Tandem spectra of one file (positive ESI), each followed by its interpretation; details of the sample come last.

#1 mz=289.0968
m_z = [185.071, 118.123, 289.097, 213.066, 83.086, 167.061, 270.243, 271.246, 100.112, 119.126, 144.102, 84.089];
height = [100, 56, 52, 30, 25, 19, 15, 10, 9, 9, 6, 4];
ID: By mass alone: 144.102 C7H14NO2+, 118.123 C6H16NO+, 100.112 C6H14N+, 83.086 C6H11+. Formula candidates: C10H17N4O4S+ (score 0.38, explains 71%). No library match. Observed at 651 s.

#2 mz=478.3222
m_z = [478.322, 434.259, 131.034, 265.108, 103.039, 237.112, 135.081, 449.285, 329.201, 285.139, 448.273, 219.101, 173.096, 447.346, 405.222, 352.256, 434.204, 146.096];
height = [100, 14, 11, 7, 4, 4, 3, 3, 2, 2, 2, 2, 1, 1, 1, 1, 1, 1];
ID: C33H40N3+; most likely C33H39N3 as [M+H]+. No structure assigned. Observed at 663 s.

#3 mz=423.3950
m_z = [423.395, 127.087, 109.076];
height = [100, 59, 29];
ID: Formula candidates: C26H51N2O2+ (score 0.78, explains 88%). Under C26H51N2O2+: main product ions: 127.087 C6H11N2O+, 109.076 C6H9N2+. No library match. Observed at 668 s.

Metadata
Species: Penicillium
Acquired on: Q Exactive
Preparation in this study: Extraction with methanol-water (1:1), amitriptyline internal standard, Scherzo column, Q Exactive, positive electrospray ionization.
Material: fungal Mycelia
Method: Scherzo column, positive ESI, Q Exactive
Time: 24 h
Extract: methanol-water (1:1)
Data set: Tomato Endophyte Positive Mode
Repository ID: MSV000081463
